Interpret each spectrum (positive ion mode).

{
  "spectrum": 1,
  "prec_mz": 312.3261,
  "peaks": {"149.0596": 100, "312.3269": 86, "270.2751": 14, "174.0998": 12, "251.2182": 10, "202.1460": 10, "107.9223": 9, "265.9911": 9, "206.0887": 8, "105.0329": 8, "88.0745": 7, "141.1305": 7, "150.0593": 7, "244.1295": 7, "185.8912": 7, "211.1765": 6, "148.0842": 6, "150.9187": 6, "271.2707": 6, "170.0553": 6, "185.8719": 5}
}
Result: Ion formula probably C20H42NO+. A better scan would help confirm this. Some main peaks are unassigned, so the spectrum may be mixed. Elutes at 490 s.

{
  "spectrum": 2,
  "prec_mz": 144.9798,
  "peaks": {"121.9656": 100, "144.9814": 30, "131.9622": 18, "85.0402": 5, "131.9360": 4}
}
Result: Reads as inorganic or metal-containing ion. Elutes at 485 s.

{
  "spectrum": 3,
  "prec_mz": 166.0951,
  "peaks": {"166.0977": [100, "precursor"], "124.0869": [96, "C6H10N3+ loss of C2H2O"], "148.0850": 11, "125.0836": 6, "124.0178": 6, "86.0609": [4, "C4H8NO+ loss of C4H4N2"], "125.0215": 4, "84.0445": 4}
}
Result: C8H12N3O+; most likely C8H11N3O as [M+H]+. No structure assigned. Elutes at 489 s.
Ranked candidates for C8H11N3O [M+H]+: CC(=O)Nc1ccc(C)c(N)n1 (in silico) (0.08); CC(=O)Nc1cc(C)cc(N)n1 (in silico) (0.04); CC(=O)Nc1nc(N)ccc1C (in silico) (0.03); other (0.85)

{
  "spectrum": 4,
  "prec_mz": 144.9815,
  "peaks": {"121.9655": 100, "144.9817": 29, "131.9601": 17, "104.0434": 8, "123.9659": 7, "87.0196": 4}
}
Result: Ion formula probably C2H7ClO3P+. A better scan would help confirm this. Some main peaks are unassigned, so the spectrum may be mixed. Elutes at 486 s.

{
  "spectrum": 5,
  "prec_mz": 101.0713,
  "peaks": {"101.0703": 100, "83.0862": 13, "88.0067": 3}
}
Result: Ion formula probably C4H9N2O+. Elutes at 485 s.

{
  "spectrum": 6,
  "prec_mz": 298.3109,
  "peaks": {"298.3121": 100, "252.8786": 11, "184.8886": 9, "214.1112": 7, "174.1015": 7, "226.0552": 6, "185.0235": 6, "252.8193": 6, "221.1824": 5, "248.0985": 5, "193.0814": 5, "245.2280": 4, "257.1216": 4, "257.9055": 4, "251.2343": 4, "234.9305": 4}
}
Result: Ion formula probably C19H40NO+. Elutes at 488 s.

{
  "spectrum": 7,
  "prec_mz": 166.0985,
  "peaks": {"166.0977": [100, "precursor"], "124.0865": [81, "C6H10N3+ loss of C2H2O"], "125.0832": 13, "148.0853": 6, "145.0911": 4, "123.0921": [4, "C7H11N2+ loss of HNCO"], "84.0440": 3, "107.0615": 3, "124.0353": 3, "138.1019": 3, "81.0462": 3}
}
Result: C8H12N3O+; most likely C8H11N3O as [M+H]+. No structure assigned. Elutes at 485 s.
Ranked candidates for C8H11N3O [M+H]+: N-(2,4-diaminophenyl)acetamide, CC(=O)Nc1ccc(N)cc1N (0.06); CC(=O)Nc1ccc(C)c(N)n1 (in silico) (0.05); CC(=O)Nc1nc(N)ccc1C (in silico) (0.04); CC(=O)Nc1cc(C)cc(N)n1 (in silico) (0.04); other (0.81)

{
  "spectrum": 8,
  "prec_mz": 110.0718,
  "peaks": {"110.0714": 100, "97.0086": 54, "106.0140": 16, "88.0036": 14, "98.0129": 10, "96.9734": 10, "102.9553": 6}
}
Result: C5H8N3+; most likely C5H7N3 as [M+H]+. No structure assigned. Elutes at 491 s.

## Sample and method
Species: Homo sapiens
MS platform: impact
Sample: time: day 12; material: feces; clinical group: healthy; method: C18 reverse phase, ESI positive, Maxis Impact HD; extract: ethanol-water (9:1)
Study: Malawi Legume Study
Tags: Stool, metabolomics
